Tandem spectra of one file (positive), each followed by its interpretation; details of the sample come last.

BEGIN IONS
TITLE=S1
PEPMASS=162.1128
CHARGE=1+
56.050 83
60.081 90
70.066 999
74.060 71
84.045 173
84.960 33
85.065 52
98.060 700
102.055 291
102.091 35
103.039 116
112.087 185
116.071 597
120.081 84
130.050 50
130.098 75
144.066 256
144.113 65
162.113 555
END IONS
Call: Tentative composition C7H16NO3+. The call may need more than this one scan. (p = 0.84). RT = 38 s.
Peaks: 162.113 C7H16NO3+ (precursor); 116.071 C5H10NO2+ (loss of C2H6O); 103.039 C4H7O3+ (loss of C3H9N); 102.055 C4H8NO2+ (loss of C3H8O); 98.060 C5H8NO+ (loss of C2H8O2); 85.065 C5H9O+ (loss of C2H7NO2); 84.045 C4H6NO+ (loss of C3H10O2); 74.060 C3H8NO+ (loss of C4H8O2); 70.066 C4H8N+ (loss of C3H8O3); 60.081 C3H10N+ (loss of C4H6O3); 56.050 C3H6N+ (loss of C4H10O3)

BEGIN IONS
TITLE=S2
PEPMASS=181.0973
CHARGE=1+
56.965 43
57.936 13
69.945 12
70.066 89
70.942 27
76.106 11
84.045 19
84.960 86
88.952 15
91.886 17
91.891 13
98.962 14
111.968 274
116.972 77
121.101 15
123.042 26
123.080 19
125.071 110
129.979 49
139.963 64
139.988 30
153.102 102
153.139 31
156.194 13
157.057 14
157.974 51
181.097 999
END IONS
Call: Tentative composition C9H13N2O2+. Possibly formed in the source. RT = 68 s

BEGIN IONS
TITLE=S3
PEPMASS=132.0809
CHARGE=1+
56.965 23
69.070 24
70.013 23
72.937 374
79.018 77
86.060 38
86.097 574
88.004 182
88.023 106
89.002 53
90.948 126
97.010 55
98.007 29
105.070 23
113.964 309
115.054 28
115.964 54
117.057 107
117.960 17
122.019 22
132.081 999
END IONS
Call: Tentative composition C9H10N+. Some main peaks are unassigned, so the spectrum may be mixed. RT = 96 s

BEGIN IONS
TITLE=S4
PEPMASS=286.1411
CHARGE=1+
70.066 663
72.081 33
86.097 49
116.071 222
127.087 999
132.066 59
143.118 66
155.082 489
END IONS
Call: [M+H]+ of C12H19N3O5; probably Glycyl-prolyl-hydroxyproline, NCC(=O)N1CCCC1C(=O)N1CC(O)CC1C(=O)O or a near isomer. (p = 0.77). RT = 42 s.
Peaks: 155.082 C7H11N2O2+ (loss of C5H9NO3); 143.118 C7H15N2O+ (loss of C5H5NO4); 132.066 C5H10NO3+ (loss of C7H10N2O2); 127.087 C6H11N2O+ (loss of C6H9NO4); 116.071 C5H10NO2+ (loss of C7H10N2O3); 86.097 C5H12N+; 70.066 C4H8N+
Chance of each structure for C12H19N3O5 [M+H]+: 0.77 Glycyl-prolyl-hydroxyproline, NCC(=O)N1CCCC1C(=O)N1CC(O)CC1C(=O)O; 0.03 Gly-Pro-Hyp, NCC(=O)N1CCCC1C(=O)N1CCC(O)C1C(=O)O; 0.20 something else

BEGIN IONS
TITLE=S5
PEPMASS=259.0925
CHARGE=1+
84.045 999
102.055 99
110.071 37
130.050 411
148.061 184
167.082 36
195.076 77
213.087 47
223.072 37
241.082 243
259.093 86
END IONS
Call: Tentatively Glu-glu, NC(CCC(=O)O)C(=O)NC(CCC(=O)O)C(=O)O or a related isomer (C10H16N2O7, [M+H-H2O]+). Class: Carboxylic acids and derivatives. (p = 0.54). RT = 56 s.
Peaks: 259.093 C10H15N2O6+ (precursor); 241.082 C10H13N2O5+ (loss of H2O); 213.087 C9H13N2O4+ (loss of CH2O2); 195.076 C9H11N2O3+ (loss of CH2O2 + H2O); 148.061 C5H10NO4+ (loss of C5H5NO2); 130.050 C5H8NO3+ (loss of C5H7NO3); 102.055 C4H8NO2+ (loss of C6H7NO4); 84.045 C4H6NO+ (loss of C6H9NO5)
Chance of each structure: 0.54 Glu-glu, NC(CCC(=O)O)C(=O)NC(CCC(=O)O)C(=O)O as [M+H-H2O]+; 0.17 PyroGlu-Glu, O=C(O)CCC(NC(=O)C1CCC(=O)N1)C(=O)O as [M+H]+; 0.08 .gamma.-Glutamyl-L-glutamic Acid, NC(CCC(=O)NC(CCC(=O)O)C(=O)O)C(=O)O as [M+H-H2O]+; 0.21 something else

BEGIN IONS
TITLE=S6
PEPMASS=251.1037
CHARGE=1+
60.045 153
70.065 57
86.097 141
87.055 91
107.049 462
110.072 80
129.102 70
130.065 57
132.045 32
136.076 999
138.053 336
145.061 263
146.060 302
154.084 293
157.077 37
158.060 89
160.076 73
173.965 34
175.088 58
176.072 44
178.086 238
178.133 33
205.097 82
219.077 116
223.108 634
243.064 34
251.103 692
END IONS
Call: Ion C12H15N2O4+, likely [M+H]+ of C12H14N2O4; structure open. (p = 0.84). RT = 72 s.
Peaks: 251.103 C12H15N2O4+ (precursor); 223.108 C11H15N2O3+ (loss of CO); 219.077 C11H11N2O3+ (loss of CH4O); 205.097 C11H13N2O2+ (loss of CH2O2); 178.086 C10H12NO2+ (loss of C2H3NO2); 176.072 C10H10NO2+ (loss of C2H5NO2); 175.088 C10H11N2O+ (loss of C2H4O3); 160.076 C10H10NO+ (loss of C2H5NO3); 158.060 C10H8NO+ (loss of C2H7NO3); 146.060 C9H8NO+ (loss of C3H7NO3); 145.061 C5H9N2O3+ (loss of C7H6O); 136.076 C8H10NO+ (loss of C4H5NO3); 130.065 C9H8N+ (loss of C3H7NO4); 107.049 C7H7O+ (loss of C5H8N2O3); 87.055 C3H7N2O+ (loss of C9H8O3); 70.065 C4H8N+ (loss of C8H7NO4); 60.045 C2H6NO+ (loss of C10H9NO3)
Chance of each structure: 0.46 Cyclo-(D-seryl-tyrosyl), O=C1NC(Cc2ccc(O)cc2)C(=O)NC1CO as [M+H]+; 0.05 Ser-Tyr, NC(CO)C(=O)NC(Cc1ccc(O)cc1)C(=O)O as [M+H-H2O]+; 0.49 something else

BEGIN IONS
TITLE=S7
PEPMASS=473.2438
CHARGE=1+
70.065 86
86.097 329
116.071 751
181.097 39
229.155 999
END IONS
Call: Candidate ion formulas, none certain: C29H33N2O4+ 0.71; C21H37N4O6S+ 0.08. If right, neutral C29H32N2O4, [M+H]+. Under C29H33N2O4+: fragments: 229.155 C11H21N2O3+, 116.071 C5H10NO2+, 86.097 C5H12N+, 70.065 C4H8N+. RT = 73 s

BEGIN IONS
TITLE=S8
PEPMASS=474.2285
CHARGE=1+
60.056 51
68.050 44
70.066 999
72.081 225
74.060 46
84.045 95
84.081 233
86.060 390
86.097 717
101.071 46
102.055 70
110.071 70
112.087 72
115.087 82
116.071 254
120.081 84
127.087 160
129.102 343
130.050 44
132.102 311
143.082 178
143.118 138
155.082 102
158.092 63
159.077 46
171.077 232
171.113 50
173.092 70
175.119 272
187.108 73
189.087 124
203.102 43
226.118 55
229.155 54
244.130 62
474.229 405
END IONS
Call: Fragments with one fitting formula: 173.092 C7H13N2O3+, 171.113 C8H15N2O2+, 171.077 C7H11N2O3+, 155.082 C7H11N2O2+, 143.118 C7H15N2O+, 143.082 C6H11N2O2+, 132.102 C6H14NO2+, 129.102 C6H13N2O+, 127.087 C6H11N2O+, 120.081 C8H10N+, 116.071 C5H10NO2+, 115.087 C5H11N2O+, 112.087 C5H10N3+, 110.071 C5H8N3+, 102.055 C4H8NO2+, 86.097 C5H12N+, 86.060 C4H8NO+, 84.081 C5H10N+, 84.045 C4H6NO+, 72.081 C4H10N+, 70.066 C4H8N+. Often a marker: 86.097 (leucine or isoleucine immonium), 84.081 (lysine or pipecolate immonium), 70.066 (proline immonium); isomers are possible. RT = 39 s

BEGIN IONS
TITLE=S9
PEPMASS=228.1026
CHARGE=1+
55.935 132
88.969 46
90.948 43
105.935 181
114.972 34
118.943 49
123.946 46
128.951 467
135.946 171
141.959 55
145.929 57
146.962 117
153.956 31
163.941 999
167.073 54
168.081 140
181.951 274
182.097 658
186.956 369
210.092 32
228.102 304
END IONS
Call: Tentative composition C14H14NO2+. This ion alone may not settle the call. Some main peaks are unassigned, so the spectrum may be mixed. RT = 222 s

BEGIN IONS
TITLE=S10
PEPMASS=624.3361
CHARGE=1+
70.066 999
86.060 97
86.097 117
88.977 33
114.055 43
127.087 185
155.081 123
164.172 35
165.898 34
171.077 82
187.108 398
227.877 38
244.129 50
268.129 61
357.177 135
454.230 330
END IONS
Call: Tentative composition C28H46N7O9+. The call may need more than this one scan. (p = 0.72). RT = 171 s.
Peaks: 454.230 C20H32N5O7+ (loss of C8H14N2O2); 357.177 C15H25N4O6+; 268.129 C12H18N3O4+; 244.129 C10H18N3O4+; 187.108 C8H15N2O3+; 171.077 C7H11N2O3+; 155.081 C7H11N2O2+; 127.087 C6H11N2O+; 114.055 C5H8NO2+; 86.097 C5H12N+; 86.060 C4H8NO+; 70.066 C4H8N+

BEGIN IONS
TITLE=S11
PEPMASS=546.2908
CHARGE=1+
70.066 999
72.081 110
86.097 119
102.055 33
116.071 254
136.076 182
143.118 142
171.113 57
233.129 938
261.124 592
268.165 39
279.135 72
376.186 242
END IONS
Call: Fragments with one fitting formula: 171.113 C8H15N2O2+, 143.118 C7H15N2O+, 136.076 C8H10NO+, 116.071 C5H10NO2+, 86.097 C5H12N+, 72.081 C4H10N+, 70.066 C4H8N+. Often a marker: 136.076 (tyrosine immonium), 70.066 (proline immonium); isomers are possible. RT = 239 s

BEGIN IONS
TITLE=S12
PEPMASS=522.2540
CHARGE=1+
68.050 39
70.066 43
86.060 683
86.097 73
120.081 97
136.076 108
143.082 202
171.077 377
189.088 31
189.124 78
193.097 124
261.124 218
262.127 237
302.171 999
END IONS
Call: Fragments with one fitting formula: 171.077 C7H11N2O3+, 143.082 C6H11N2O2+, 136.076 C8H10NO+, 120.081 C8H10N+, 86.097 C5H12N+, 86.060 C4H8NO+. RT = 247 s

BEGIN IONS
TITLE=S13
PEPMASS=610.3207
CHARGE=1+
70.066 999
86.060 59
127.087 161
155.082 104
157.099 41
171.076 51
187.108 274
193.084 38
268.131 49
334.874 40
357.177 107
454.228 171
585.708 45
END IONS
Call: Tentative composition C27H44N7O9+. Class: Polypeptides. (p = 0.72). RT = 89 s.
Peaks: 357.177 C15H25N4O6+; 268.131 C13H14N7+; 187.108 C8H15N2O3+; 171.076 C7H11N2O3+; 155.082 C7H11N2O2+; 127.087 C6H11N2O+; 86.060 C4H8NO+; 70.066 C4H8N+

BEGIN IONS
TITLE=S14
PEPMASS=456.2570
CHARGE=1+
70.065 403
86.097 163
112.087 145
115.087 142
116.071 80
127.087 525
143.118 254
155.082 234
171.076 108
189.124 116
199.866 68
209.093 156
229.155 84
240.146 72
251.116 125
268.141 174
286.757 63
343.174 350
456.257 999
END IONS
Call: Fragments with one fitting formula: 171.076 C7H11N2O3+, 155.082 C7H11N2O2+, 143.118 C7H15N2O+, 127.087 C6H11N2O+, 116.071 C5H10NO2+, 115.087 C5H11N2O+, 112.087 C5H10N3+, 86.097 C5H12N+, 70.065 C4H8N+. Often a marker: 86.097 (leucine or isoleucine immonium), 70.065 (proline immonium); isomers are possible. RT = 98 s

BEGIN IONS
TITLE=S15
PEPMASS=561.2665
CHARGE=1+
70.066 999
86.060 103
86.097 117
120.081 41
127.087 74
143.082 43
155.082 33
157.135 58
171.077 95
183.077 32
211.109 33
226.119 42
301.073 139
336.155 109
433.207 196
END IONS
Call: Ion C26H37N6O8+, likely [M+H]+ of C26H36N6O8; structure open. Class: Polypeptides. (p = 0.76). RT = 227 s.
Peaks: 336.155 C16H22N3O5+; 301.073 C19H11NO3+•; 226.119 C10H16N3O3+; 171.077 C7H11N2O3+; 157.135 C8H17N2O+; 143.082 C6H11N2O2+; 127.087 C6H11N2O+; 120.081 C8H10N+; 86.097 C5H12N+; 86.060 C4H8NO+; 70.066 C4H8N+

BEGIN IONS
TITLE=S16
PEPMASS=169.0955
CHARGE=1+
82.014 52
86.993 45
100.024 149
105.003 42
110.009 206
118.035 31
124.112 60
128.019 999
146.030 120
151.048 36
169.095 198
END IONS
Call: Likely magnesium adduct ion: MgC7H15NO2+. (p = 0.58). RT = 37 s

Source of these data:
Sample origin: Bacteroides cellulosilyticus
MS platform: Q Exactive
Setting: anaerobic culture
Medium: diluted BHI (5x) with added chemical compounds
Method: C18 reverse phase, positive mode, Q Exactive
Extract: methanol-water (1:1)
Time: 120 h
Study: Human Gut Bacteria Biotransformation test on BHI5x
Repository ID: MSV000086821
